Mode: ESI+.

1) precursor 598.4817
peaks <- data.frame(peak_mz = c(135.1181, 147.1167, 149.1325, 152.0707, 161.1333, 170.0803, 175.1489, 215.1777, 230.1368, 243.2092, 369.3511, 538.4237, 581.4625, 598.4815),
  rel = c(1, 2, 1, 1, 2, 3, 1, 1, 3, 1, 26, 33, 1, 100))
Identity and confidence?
C38H64NO4+; most likely C38H63NO4 as [M+H]+. No structure assigned. Class: Steroids and steroid derivatives. RT = 391 s.
Fragment ions: 147.1167 C11H15+ | 152.0707 C8H10NO2+ | 161.1333 C12H17+ | 170.0803 C8H12NO3+ | 243.2092 C18H27+ | 369.3511 C27H45+ | 538.4237 C35H56NO3+ (C3H8O lost) | 598.4815 C38H64NO4+ precursor

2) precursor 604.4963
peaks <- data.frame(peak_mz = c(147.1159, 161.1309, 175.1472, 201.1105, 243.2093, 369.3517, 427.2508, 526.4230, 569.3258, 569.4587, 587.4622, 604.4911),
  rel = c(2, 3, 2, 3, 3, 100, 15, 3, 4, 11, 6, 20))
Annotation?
Ion formula probably C37H66NO5+. A better scan would help confirm this. RT = 394 s.
Fragment ions: 369.3517 C27H45+ | 569.4587 C37H61O4+ (H2O + NH3 lost) | 604.4911 C37H66NO5+ precursor

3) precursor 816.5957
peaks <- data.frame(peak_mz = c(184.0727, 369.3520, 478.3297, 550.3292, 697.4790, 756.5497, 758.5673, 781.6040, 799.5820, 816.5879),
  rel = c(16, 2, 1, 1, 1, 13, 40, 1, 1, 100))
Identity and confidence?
Composition C48H83NO7P+; not identified further. RT = 395 s

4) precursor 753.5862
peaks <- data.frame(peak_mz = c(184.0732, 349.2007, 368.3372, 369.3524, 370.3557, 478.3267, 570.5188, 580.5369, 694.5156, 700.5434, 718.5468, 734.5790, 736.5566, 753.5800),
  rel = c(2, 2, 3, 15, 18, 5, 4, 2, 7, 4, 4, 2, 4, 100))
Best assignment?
Neutral losses: C3H9N to 694.5156. Tentative formulas, best first: C41H83N2NaO6P+ (93% of fragment height). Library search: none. RT = 396 s

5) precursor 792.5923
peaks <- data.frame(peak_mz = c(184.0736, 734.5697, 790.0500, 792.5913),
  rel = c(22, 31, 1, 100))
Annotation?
Ion formula probably C46H83NO7P+. A better scan would help confirm this. RT = 397 s

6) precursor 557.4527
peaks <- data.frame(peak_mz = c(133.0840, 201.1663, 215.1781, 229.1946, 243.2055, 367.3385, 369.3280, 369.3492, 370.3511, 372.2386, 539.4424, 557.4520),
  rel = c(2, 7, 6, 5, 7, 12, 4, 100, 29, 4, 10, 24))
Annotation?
Ion formula probably C36H61O4+. Class: Steroids and steroid derivatives. RT = 401 s.
Fragment ions: 215.1781 C16H23+ | 229.1946 C17H25+ | 367.3385 C27H43+ | 369.3492 C27H45+ | 539.4424 C36H59O3+ (H2O lost) | 557.4520 C36H61O4+ precursor

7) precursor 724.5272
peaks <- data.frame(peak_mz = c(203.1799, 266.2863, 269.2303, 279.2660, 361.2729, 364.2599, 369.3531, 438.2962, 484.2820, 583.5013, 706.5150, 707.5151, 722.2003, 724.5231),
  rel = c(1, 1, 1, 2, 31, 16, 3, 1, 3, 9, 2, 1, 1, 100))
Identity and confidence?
A weak lead: PE O-36:5, C41H74NO7P, [M+H]+. RT = 404 s.
Fragment ions: 203.1799 C15H23+ | 361.2729 C23H37O3+ | 364.2599 C18H39NO4P+ | 369.3531 C27H45+ | 484.2820 C25H43NO6P+ | 706.5150 C41H73NO6P+ (H2O lost) | 724.5231 C41H75NO7P+ precursor

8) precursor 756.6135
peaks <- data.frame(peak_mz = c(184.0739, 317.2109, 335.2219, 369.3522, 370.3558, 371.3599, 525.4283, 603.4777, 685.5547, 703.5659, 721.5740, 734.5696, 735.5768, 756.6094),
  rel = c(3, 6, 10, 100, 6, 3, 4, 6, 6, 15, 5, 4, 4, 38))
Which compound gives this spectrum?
Tentatively CCCCCC(O)C=CC1C(O)CC(O)C1CC(=O)CCCCC(=O)OC1CCC2(C)C(=CCC3C2CCC2(C)C(C(C)CCCC(C)C)CCC32)C1 (C47H78O6, [M+NH4]+). Class: Steroids and steroid derivatives. RT = 406 s.
Structure candidates for C47H78O6 [M+NH4]+, most likely first: 56% CCCCCC(O)C=CC1C(O)CC(O)C1CC(=O)CCCCC(=O)OC1CCC2(C)C(=CCC3C2CCC2(C)C(C(C)CCCC(C)C)CCC32)C1 | 25% CCCCCC(O)C=CC1OC(O)CC(O)C1CC=CCCCC(=O)OC1CCC2(C)C(=CCC3C2CCC2(C)C(C(C)CCCC(C)C)CCC32)C1 | 19% other
Fragment ions: 317.2109 C20H29O3+ | 335.2219 C20H31O4+ | 369.3522 C27H45+ | 525.4283 C35H57O3+ | 685.5547 C47H73O3+ (H9NO3 lost) | 703.5659 C47H75O4+ (2 H2O + NH3 lost) | 721.5740 C47H77O5+ (H2O + NH3 lost) | 756.6094 C47H82NO6+ precursor

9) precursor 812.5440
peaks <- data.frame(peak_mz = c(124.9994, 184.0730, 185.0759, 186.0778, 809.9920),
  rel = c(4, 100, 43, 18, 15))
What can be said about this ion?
C44H79NO10P+; most likely C44H78NO10P as [M+H]+. No structure assigned. Class: Glycerophospholipids. RT = 415 s.
Fragment ions: 184.0730 C5H15NO4P+

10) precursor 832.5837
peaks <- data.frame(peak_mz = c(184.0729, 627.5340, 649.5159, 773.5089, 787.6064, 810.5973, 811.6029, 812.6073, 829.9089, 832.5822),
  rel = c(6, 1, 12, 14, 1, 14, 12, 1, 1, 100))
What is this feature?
Ion formula probably C46H84NNaO8P+. Class: Glycerophospholipids. A better scan would help confirm this. RT = 415 s.
Fragment ions: 773.5089 C43H75NaO8P+ (C3H9N lost) | 832.5822 C46H84NNaO8P+ precursor

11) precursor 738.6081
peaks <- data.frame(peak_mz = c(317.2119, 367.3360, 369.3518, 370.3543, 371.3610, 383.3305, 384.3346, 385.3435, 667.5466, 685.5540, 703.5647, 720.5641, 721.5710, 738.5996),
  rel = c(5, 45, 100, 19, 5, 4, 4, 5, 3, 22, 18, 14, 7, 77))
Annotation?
[M+NH4]+ of C47H76O5; a weak lead is CCCCCC(O)C=CC1C(O)CC(=O)C1CC=CCCCC(=O)OC1CCC2(C)C(=CCC3C2CCC2(C)C(C(C)CCCC(C)C)CCC32)C1 or something close to it. Class: Steroids and steroid derivatives. RT = 422 s.
Structure candidates for C47H76O5 [M+NH4]+, most likely first: 30% CCCCCC(O)C=CC1C(O)CC(=O)C1CC=CCCCC(=O)OC1CCC2(C)C(=CCC3C2CCC2(C)C(C(C)CCCC(C)C)CCC32)C1 | 70% other
Fragment ions: 317.2119 C20H29O3+ | 367.3360 C27H43+ | 369.3518 C27H45+ | 383.3305 C27H43O+ | 685.5540 C47H73O3+ (2 H2O + NH3 lost) | 703.5647 C47H75O4+ (H2O + NH3 lost) | 720.5641 C47H76O5+• | 738.5996 C47H80NO5+ precursor

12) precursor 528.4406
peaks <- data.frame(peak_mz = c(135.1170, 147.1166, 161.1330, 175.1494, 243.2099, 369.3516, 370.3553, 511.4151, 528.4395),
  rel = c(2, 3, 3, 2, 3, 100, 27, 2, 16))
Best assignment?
Ion formula probably C34H58NO3+. RT = 426 s.
Fragment ions: 369.3516 C27H45+ | 528.4395 C34H58NO3+ precursor

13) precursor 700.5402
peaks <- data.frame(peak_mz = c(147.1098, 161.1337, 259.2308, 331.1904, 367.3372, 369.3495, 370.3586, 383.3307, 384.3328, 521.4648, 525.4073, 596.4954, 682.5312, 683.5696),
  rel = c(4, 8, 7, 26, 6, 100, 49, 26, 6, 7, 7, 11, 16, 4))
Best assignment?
Neutral losses: H2O to 682.5312. Low-mass fragments fit 161.1337 C12H17+. No confident formula. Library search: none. RT = 427 s

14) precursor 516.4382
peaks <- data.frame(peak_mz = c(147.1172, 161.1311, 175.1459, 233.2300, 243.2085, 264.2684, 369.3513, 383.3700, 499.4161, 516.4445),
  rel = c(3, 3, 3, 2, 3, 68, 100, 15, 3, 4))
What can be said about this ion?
Tentative formulas, best first: C33H58NO3+ (69% of fragment height). The first would be C33H57NO3 as [M+H]+. Assuming C33H58NO3+: peaks explained: 383.3700 C28H47+, 369.3513 C27H45+, 264.2684 C18H34N+. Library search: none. RT = 428 s

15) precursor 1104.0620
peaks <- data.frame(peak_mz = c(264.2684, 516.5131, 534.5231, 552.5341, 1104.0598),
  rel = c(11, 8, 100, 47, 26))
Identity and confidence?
Ion formula probably C70H139N2O6+. Much of the strong signal is not assigned to this ion. RT = 431 s

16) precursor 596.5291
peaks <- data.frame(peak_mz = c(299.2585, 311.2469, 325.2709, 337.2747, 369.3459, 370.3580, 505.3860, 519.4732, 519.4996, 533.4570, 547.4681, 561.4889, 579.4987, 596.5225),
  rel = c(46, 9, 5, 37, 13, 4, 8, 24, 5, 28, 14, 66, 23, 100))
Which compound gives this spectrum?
Ion formula probably C36H70NO5+. RT = 439 s.
Fragment ions: 299.2585 C18H35O3+ | 337.2747 C21H37O3+ | 533.4570 C34H61O4+ (C2H9NO lost) | 561.4889 C36H65O4+ (H2O + NH3 lost) | 579.4987 C36H67O5+ (NH3 lost) | 596.5225 C36H70NO5+ precursor

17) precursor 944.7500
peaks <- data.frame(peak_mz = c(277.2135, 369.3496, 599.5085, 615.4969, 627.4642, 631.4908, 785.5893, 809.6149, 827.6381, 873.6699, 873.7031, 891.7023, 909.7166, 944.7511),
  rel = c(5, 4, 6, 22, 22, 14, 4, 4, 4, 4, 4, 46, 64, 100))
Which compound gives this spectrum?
Ion formula probably C57H102NO9+. RT = 441 s.
Fragment ions: 369.3496 C27H45+ | 615.4969 C39H67O5+ | 627.4642 C39H63O6+ | 631.4908 C39H67O6+ | 785.5893 C48H81O8+ | 827.6381 C51H87O8+ | 891.7023 C57H95O7+ (2 H2O + NH3 lost) | 909.7166 C57H97O8+ (H2O + NH3 lost) | 944.7511 C57H102NO9+ precursor

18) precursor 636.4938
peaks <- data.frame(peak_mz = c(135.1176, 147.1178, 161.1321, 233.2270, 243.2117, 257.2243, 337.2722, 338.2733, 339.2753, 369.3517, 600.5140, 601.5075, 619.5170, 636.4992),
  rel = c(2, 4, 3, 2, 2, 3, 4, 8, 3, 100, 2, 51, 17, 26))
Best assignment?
[M+NH4]+ of C41H62O4; a weak lead is CCC1CC(C)OC(c2ccc(C(=O)OC3CCC4(C)C(=CCC5C4CCC4(C)C(C(C)CCCC(C)C)CCC54)C3)cc2)O1 or something close to it. Class: Steroids and steroid derivatives. RT = 442 s.
Structure candidates for C41H62O4 [M+NH4]+, most likely first: 11% CCC1CC(C)OC(c2ccc(C(=O)OC3CCC4(C)C(=CCC5C4CCC4(C)C(C(C)CCCC(C)C)CCC54)C3)cc2)O1 | 89% other
Fragment ions: 147.1178 C11H15+ | 369.3517 C27H45+ | 636.4992 C41H66NO4+ precursor

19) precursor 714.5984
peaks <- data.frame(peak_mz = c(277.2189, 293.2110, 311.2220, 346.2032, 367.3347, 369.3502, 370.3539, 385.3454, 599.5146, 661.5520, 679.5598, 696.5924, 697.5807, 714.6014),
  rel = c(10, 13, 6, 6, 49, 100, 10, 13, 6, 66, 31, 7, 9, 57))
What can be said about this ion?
Neutral losses: H2O + NH3 to 679.5598. Tentative formulas, best first: C40H80N3O7+ (85% of fragment height). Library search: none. RT = 443 s

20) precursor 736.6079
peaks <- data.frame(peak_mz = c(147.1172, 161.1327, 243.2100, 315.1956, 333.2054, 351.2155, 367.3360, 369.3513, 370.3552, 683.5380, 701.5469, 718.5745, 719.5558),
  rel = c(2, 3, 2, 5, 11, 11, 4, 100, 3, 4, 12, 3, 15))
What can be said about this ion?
Tentative formulas, best first: C44H82NO7+ (76% of fragment height). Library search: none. RT = 445 s

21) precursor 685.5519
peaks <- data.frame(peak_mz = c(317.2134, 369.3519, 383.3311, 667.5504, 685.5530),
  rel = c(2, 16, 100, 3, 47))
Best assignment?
Ion formula probably C47H73O3+. Another ion of the same compound would help confirm this. RT = 449 s.
Fragment ions: 369.3519 C27H45+ | 383.3311 C27H43O+ | 685.5530 C47H73O3+ precursor

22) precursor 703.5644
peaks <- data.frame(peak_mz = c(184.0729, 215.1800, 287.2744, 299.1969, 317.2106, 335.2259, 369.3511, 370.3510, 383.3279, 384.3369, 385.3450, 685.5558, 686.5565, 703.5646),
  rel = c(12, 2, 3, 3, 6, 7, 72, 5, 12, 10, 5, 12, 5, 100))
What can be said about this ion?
Ion formula probably C47H75O4+. Class: Steroids and steroid derivatives. RT = 450 s.
Fragment ions: 184.0729 C9H12O4+• | 287.2744 C21H35+ | 317.2106 C20H29O3+ | 369.3511 C27H45+ | 384.3369 C27H44O+• | 385.3450 C27H45O+ | 685.5558 C47H73O3+ (H2O lost) | 703.5646 C47H75O4+ precursor

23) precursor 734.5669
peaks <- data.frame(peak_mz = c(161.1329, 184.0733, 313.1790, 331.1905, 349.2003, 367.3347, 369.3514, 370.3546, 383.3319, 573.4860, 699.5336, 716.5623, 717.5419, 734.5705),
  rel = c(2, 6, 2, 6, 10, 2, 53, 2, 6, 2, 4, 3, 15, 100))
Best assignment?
Neutral losses: NH3 to 717.5419. Tentative formulas, best first: C42H76N3O7+ (95% of fragment height); C47H76NO5+ (91% of fragment height); C39H80N3O7S+ (97% of fragment height). The first would be C42H72N2O7 as [M+NH4]+. Assuming C42H76N3O7+: fragment formulas: 717.5419 C42H73N2O7+, 716.5623 C42H74N3O6+, 699.5336 C42H71N2O6+, 383.3319 C27H43O+, 369.3514 C27H45+, 349.2003 C20H29O5+, 331.1905 C20H27O4+. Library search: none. RT = 450 s

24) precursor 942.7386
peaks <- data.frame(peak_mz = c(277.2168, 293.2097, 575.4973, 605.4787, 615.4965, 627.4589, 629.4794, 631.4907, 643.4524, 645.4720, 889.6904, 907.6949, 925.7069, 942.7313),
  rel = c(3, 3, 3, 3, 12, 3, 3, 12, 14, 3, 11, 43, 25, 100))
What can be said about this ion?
Ion formula probably C55H101NNaO9+. Another ion of the same compound would help confirm this. RT = 453 s.
Fragment ions: 277.2168 C18H29O2+ | 575.4973 C35H68NaO4+ | 627.4589 C37H64NaO6+ | 643.4524 C37H64NaO7+ | 925.7069 C55H98NaO9+ (NH3 lost) | 942.7313 C55H101NNaO9+ precursor

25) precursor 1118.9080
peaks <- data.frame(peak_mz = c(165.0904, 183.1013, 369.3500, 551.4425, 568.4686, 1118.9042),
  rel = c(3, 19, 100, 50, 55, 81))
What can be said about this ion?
A weak lead: CE 10:3;O, C37H58O3, [2M+NH4]+. Another ion of the same compound would help confirm this. RT = 453 s.
Fragment ions: 183.1013 C10H15O3+ | 369.3500 C27H45+ | 1118.9042 C74H120NO6+ precursor

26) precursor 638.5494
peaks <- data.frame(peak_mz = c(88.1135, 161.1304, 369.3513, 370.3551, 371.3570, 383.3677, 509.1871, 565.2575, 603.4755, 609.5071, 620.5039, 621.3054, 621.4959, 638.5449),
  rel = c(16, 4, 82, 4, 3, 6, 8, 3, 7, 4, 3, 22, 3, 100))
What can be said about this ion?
Tentative formulas, best first: C42H72NO3+ (40% of fragment height). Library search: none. RT = 455 s

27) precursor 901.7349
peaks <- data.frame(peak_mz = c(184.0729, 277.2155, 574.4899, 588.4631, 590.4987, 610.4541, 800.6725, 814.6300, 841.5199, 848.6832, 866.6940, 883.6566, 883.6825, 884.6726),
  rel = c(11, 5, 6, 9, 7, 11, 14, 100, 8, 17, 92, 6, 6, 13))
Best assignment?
C51H102N2O8P+; most likely C51H98NO8P as [M+NH4]+. No structure assigned. Class: Glycerophospholipids. RT = 456 s.
Fragment ions: 184.0729 C5H15NO4P+ | 277.2155 C18H29O2+ | 814.6300 C46H89NO8P+ (C5H13N lost) | 848.6832 C51H95NO6P+ (2 H2O + NH3 lost) | 866.6940 C51H97NO7P+ (H2O + NH3 lost)

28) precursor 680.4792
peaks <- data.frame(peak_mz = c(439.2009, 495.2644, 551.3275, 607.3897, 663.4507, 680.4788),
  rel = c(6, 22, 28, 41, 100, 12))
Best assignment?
[M+NH4]+ of C42H63O4P; probably Tris(2,4-di-tert-butylphenyl)phosphate, CC(C)(C)c1ccc(OP(=O)(Oc2ccc(C(C)(C)C)cc2C(C)(C)C)Oc2ccc(C(C)(C)C)cc2C(C)(C)C)c(C(C)(C)C)c1 or a near isomer. Class: Organic phosphoric acids and derivatives. RT = 457 s.
Structure candidates for C42H63O4P [M+NH4]+, most likely first: 36% Tris(2,4-di-tert-butylphenyl)phosphate, CC(C)(C)c1ccc(OP(=O)(Oc2ccc(C(C)(C)C)cc2C(C)(C)C)Oc2ccc(C(C)(C)C)cc2C(C)(C)C)c(C(C)(C)C)c1 | 4% tris(3,5-ditert-butylphenyl) phosphate, CC(C)(C)c1cc(OP(=O)(Oc2cc(C(C)(C)C)cc(C(C)(C)C)c2)Oc2cc(C(C)(C)C)cc(C(C)(C)C)c2)cc(C(C)(C)C)c1 | 60% other
Fragment ions: 439.2009 C26H32O4P+ | 495.2644 C30H40O4P+ | 551.3275 C34H48O4P+ | 607.3897 C38H56O4P+ (C4H11N lost) | 663.4507 C42H64O4P+ (NH3 lost) | 680.4788 C42H67NO4P+ precursor

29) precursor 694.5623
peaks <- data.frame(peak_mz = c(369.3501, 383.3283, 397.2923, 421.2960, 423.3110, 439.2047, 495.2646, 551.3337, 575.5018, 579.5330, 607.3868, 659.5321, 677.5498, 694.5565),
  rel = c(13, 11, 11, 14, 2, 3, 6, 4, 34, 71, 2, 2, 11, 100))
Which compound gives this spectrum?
Likely inorganic or metal-containing ion. A better scan would help confirm this. RT = 457 s

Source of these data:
Source: Rattus norvegicus
Treatment: caloric restriction 40%
Genotype: low capacity runner
Method: reversed phase LC-QTOF
Material: plasma
Time: 52 weeks of diet
Feeding state: Fed
Project: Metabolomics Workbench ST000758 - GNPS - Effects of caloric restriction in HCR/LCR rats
